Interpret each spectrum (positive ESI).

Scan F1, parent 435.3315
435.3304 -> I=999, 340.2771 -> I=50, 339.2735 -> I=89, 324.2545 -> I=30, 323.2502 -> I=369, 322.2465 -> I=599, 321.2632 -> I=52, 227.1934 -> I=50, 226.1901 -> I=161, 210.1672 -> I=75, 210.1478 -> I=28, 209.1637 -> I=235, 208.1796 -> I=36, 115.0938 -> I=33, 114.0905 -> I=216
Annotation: Tentative composition C24H43N4O3+. Confidence 0.57. Observed at 237 s.
Peak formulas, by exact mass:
435.3304: C24H43N4O3+ (precursor)
339.2735: C18H35N4O2+
322.2465: C18H32N3O2+
321.2632: C18H33N4O+
226.1901: C12H24N3O+
210.1478: C12H20NO2+
209.1637: C12H21N2O+
208.1796: C12H22N3+
114.0905: C6H12NO+

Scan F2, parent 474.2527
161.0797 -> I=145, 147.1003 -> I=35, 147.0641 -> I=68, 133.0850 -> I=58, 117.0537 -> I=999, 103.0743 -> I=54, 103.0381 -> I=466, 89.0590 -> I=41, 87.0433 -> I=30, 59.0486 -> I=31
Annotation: [M+NH4]+ of C19H36O12, probably COC(=O)COCCOCCOCCOCCOCCOCCOCCOCC(=O)O. Class: Carboxylic acids and derivatives. Confidence 0.72. Observed at 253 s.
Ranked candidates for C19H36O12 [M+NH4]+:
COC(=O)COCCOCCOCCOCCOCCOCCOCCOCC(=O)O (0.72)
not listed (0.28)
Peak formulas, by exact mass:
161.0797: C7H13O4+
147.0641: C6H11O4+
133.0850: C6H13O3+
117.0537: C5H9O3+
103.0743: C5H11O2+
103.0381: C4H7O3+
89.0590: C4H9O2+

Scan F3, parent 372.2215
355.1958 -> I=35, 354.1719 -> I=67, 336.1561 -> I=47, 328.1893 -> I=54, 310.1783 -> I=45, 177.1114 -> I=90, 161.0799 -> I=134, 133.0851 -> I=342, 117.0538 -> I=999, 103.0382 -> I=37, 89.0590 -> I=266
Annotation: Candidate ion formulas, none certain: C15H34NO9+ (score 0.81, explains 60%). Under C15H34NO9+: assigned ions: 177.1114 C8H17O4+, 161.0799 C7H13O4+, 133.0851 C6H13O3+, 117.0538 C5H9O3+, 89.0590 C4H9O2+. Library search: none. Observed at 222 s.

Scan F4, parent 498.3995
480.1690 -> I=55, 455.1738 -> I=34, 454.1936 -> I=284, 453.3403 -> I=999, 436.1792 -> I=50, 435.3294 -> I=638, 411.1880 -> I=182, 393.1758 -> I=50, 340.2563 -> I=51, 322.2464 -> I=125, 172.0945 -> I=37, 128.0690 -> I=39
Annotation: Losses from the precursor: C2H7N to 453.3403. No confident formula. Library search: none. Observed at 238 s.

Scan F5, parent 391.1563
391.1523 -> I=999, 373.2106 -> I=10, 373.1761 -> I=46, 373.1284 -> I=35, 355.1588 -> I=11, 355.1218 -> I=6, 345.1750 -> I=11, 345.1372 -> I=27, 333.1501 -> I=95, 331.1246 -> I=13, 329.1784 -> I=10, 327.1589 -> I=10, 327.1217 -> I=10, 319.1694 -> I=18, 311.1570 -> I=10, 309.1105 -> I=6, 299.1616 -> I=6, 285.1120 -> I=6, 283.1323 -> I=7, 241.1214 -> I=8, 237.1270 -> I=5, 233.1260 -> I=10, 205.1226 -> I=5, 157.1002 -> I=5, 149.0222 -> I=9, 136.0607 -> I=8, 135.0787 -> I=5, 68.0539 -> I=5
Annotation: Composition C15H28NaO10+; not identified further. This scan alone may not settle the call. Observed at 226 s.

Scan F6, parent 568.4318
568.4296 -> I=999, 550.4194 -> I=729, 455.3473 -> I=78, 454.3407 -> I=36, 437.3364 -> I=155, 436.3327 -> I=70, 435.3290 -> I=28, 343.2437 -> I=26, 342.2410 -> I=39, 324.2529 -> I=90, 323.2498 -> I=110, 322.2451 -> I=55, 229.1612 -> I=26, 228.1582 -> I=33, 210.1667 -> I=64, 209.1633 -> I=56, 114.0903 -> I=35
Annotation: Tentative composition C30H56N5O5+. What was isolated is the M+2 isotope of that ion. Observed at 262 s.

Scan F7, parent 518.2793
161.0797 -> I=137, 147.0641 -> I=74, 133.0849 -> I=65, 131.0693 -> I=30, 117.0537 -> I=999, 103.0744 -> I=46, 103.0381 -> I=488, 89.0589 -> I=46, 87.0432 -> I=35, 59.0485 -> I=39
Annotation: Tentatively COC(=O)COCCOCCOCCOCCOCCOCCOCCOCCOCC(=O)O (C21H40O13, [M+NH4]+). Class: Carboxylic acids and derivatives. Confidence 0.67. Observed at 263 s.
Ranked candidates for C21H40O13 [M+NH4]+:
COC(=O)COCCOCCOCCOCCOCCOCCOCCOCCOCC(=O)O (0.67)
not listed (0.33)
Peak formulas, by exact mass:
161.0797: C7H13O4+
147.0641: C6H11O4+
133.0849: C6H13O3+
117.0537: C5H9O3+
103.0744: C5H11O2+
103.0381: C4H7O3+
89.0589: C4H9O2+

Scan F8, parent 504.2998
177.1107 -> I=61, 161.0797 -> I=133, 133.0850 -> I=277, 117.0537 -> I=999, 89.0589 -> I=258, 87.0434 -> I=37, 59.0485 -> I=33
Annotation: [M+NH4]+ of C21H42O12, probably COC(=O)COCCOCCOCCOCCOCCOCCOCCOCCOCCO. Class: Carboxylic acids and derivatives. Confidence 0.79. Observed at 258 s.
Ranked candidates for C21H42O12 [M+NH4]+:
COC(=O)COCCOCCOCCOCCOCCOCCOCCOCCOCCO (0.79)
not listed (0.21)
Peak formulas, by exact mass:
177.1107: C8H17O4+
161.0797: C7H13O4+
133.0850: C6H13O3+
117.0537: C5H9O3+
89.0589: C4H9O2+

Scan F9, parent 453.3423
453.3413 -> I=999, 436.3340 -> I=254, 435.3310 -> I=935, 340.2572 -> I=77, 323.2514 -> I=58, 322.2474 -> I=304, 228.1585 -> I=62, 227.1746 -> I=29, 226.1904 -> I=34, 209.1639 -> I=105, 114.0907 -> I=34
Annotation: Tentatively O=C1CCCCCNC(=O)CCCCCNC(=O)CCCCCNC(=O)CCCCCN1 (C24H44N4O4, [M+H]+). Class: Lactams. Confidence 0.65. Observed at 236 s.
Ranked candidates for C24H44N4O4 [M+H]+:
O=C1CCCCCNC(=O)CCCCCNC(=O)CCCCCNC(=O)CCCCCN1 (0.65)
not listed (0.35)
Peak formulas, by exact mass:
453.3413: C24H45N4O4+ (precursor)
435.3310: C24H43N4O3+
340.2572: C18H34N3O3+
322.2474: C18H32N3O2+
228.1585: C12H22NO3+
209.1639: C12H21N2O+

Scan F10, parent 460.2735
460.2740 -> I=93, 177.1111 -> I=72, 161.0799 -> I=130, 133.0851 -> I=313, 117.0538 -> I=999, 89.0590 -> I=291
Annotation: [M+NH4]+ of C19H38O11, probably COC(=O)COCCOCCOCCOCCOCCOCCOCCOCCO. Class: Carboxylic acids and derivatives. Confidence 0.74. Observed at 249 s.
Ranked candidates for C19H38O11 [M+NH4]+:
COC(=O)COCCOCCOCCOCCOCCOCCOCCOCCO (0.74)
O=C(O)CCOCCOCCOCCOCCOCCOCCOCCOCCO (0.05)
not listed (0.21)
Peak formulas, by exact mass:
460.2740: C19H42NO11+ (precursor)
177.1111: C8H17O4+
161.0799: C7H13O4+
133.0851: C6H13O3+
117.0538: C5H9O3+
89.0590: C4H9O2+

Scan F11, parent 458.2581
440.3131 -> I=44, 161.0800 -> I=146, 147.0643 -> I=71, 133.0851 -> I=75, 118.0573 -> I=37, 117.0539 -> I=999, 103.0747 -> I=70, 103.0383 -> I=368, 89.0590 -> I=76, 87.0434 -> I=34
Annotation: Tentatively COC(=O)CCOCCOCCOCCOCCOCCOCCOCC(=O)OC or a related isomer (C19H36O11, [M+NH4]+). Class: Carboxylic acids and derivatives. Confidence 0.51. Observed at 240 s.
Ranked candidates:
COC(=O)CCOCCOCCOCCOCCOCCOCCOCC(=O)OC as [M+NH4]+ (0.34)
NOCCOCCOCCOCCOCCOCCOCCOCCOCCC(=O)O as [M+H]+ (0.16)
COC(=O)CCOCCOCCOCCOCCOCCOCCOCCC(=O)O as [M+NH4]+ (0.03)
not listed (0.47)
Peak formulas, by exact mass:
161.0800: C7H13O4+
147.0643: C6H11O4+
133.0851: C6H13O3+
117.0539: C5H9O3+
103.0747: C5H11O2+
103.0383: C4H7O3+
89.0590: C4H9O2+

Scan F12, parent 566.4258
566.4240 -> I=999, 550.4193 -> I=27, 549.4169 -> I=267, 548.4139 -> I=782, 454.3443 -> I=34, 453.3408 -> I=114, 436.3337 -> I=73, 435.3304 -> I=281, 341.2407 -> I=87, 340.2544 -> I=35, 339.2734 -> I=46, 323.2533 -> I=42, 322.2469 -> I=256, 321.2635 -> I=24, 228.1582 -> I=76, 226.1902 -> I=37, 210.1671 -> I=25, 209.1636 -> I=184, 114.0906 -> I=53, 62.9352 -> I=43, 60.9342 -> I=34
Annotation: Ion C30H56N5O5+, likely [M+H]+ of C30H55N5O5; structure open. Confidence 0.85. Observed at 261 s.
Ranked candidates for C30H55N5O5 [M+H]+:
O=C1CCCCCNC(=O)CCCCCNC(=O)CCCCCNC(=O)CCCCCNC(=O)CCCCCN1 (0.45)
not listed (0.55)
Peak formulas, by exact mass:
566.4240: C30H56N5O5+ (precursor)
548.4139: C30H54N5O4+
453.3408: C24H45N4O4+
435.3304: C24H43N4O3+
341.2407: C18H33N2O4+
339.2734: C18H35N4O2+
322.2469: C18H32N3O2+
228.1582: C12H22NO3+
226.1902: C12H24N3O+
209.1636: C12H21N2O+
114.0906: C6H12NO+

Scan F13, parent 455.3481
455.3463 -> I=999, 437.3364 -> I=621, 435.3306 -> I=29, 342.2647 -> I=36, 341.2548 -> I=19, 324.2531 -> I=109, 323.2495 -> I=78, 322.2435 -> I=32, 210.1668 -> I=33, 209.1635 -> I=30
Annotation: Losses from the precursor: H2O to 437.3364. No confident formula. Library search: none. Observed at 238 s.

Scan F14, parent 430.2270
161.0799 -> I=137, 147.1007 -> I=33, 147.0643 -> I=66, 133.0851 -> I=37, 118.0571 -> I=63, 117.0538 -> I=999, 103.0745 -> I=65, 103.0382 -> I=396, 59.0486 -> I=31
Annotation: [M+NH4]+ of C17H32O11, probably COC(=O)COCCOCCOCCOCCOCCOCCOCC(=O)O. Class: Carboxylic acids and derivatives. Confidence 0.74. Observed at 239 s.
Ranked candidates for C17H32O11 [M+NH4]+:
COC(=O)COCCOCCOCCOCCOCCOCCOCC(=O)O (0.74)
not listed (0.26)
Peak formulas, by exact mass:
161.0799: C7H13O4+
147.0643: C6H11O4+
117.0538: C5H9O3+
103.0745: C5H11O2+
103.0382: C4H7O3+

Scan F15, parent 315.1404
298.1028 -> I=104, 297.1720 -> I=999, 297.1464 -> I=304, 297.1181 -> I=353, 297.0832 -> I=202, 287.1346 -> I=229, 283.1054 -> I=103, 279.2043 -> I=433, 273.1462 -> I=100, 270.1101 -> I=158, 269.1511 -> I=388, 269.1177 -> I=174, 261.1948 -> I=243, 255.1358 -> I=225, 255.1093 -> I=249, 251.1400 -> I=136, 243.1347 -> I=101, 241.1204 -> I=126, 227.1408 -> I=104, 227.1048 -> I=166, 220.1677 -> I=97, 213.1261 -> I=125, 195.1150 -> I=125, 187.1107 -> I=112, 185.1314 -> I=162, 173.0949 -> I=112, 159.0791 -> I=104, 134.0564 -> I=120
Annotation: Reads as calcium adduct ion (CaC13H27N2O2S+). Confidence 0.58. Observed at 244 s.

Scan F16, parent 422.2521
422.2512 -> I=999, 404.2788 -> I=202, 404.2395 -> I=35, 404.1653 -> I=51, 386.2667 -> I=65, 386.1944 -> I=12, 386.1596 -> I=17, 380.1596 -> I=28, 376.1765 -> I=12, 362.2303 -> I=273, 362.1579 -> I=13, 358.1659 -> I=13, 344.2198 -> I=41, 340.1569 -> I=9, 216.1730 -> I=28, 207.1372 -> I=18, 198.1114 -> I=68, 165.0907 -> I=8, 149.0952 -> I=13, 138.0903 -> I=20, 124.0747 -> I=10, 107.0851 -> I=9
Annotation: Tentative composition C23H36NO6+. Confidence 0.59. Observed at 267 s.
Peak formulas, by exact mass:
422.2512: C23H36NO6+ (precursor)
404.2395: C23H34NO5+
362.2303: C21H32NO4+
344.2198: C21H30NO3+
216.1730: C15H22N+
207.1372: C13H19O2+
198.1114: C10H16NO3+
149.0952: C10H13O+
138.0903: C8H12NO+

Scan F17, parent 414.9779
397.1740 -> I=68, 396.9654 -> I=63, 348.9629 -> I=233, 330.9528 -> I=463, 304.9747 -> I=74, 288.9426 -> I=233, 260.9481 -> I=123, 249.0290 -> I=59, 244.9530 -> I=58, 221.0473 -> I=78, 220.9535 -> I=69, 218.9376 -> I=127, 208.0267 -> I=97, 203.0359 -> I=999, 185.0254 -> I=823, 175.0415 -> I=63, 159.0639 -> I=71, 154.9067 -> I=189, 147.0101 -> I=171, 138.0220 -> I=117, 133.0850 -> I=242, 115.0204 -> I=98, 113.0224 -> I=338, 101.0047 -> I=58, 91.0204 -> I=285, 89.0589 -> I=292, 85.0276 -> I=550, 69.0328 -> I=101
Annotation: Low-mass fragments fit 159.0639 C7H11O4+, 133.0850 C6H13O3+, 113.0224 C5H5O3+, 89.0589 C4H9O2+, 85.0276 C4H5O2+, 69.0328 C4H5O+. Often a marker: 133.0850 (polyethylene glycol unit), 89.0589 (polyethylene glycol unit); isomers are possible. No confident formula. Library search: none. Observed at 229 s.

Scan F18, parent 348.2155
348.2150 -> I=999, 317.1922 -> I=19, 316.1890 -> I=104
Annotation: Ion C20H30NO4+, likely [M+H]+ of C20H29NO4; structure open. Confidence 0.85. Observed at 253 s.
Peak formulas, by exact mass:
348.2150: C20H30NO4+ (precursor)
316.1890: C19H26NO3+

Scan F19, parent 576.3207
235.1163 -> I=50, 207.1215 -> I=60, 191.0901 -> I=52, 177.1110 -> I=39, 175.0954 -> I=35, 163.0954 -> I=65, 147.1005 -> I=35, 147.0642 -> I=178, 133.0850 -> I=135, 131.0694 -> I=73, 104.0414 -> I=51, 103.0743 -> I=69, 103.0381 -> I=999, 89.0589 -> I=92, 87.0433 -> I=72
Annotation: Tentatively COC(=O)CCOCCOCCOCCOCCOCCOCCOCCOCCOCCOCC(=O)O or a related isomer (C24H46O14, [M+NH4]+). Class: Carboxylic acids and derivatives. Confidence 0.50. Observed at 238 s.
Ranked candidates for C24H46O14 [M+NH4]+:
COC(=O)CCOCCOCCOCCOCCOCCOCCOCCOCCOCCOCC(=O)O (0.27)
O=CCOCCOCCOCCOCCOCCOCCOCCOCCOCCOCCOCC(=O)O (0.14)
CC(=O)OCCOCCOCCOCCOCCOCCOCCOCCOCCOCCOCC(=O)O (0.14)
COC(=O)COCCOCCOCCOCCOCCOCCOCCOCCOCCOCC(=O)OC (0.04)
not listed (0.41)
Peak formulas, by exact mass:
235.1163: C10H19O6+
207.1215: C9H19O5+
191.0901: C8H15O5+
163.0954: C7H15O4+
147.0642: C6H11O4+
133.0850: C6H13O3+
131.0694: C6H11O3+
103.0743: C5H11O2+
103.0381: C4H7O3+
89.0589: C4H9O2+
87.0433: C4H7O2+

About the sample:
Source given for the study: environmental samples
Acquired on: LTQ Orbitrap Elite
Material: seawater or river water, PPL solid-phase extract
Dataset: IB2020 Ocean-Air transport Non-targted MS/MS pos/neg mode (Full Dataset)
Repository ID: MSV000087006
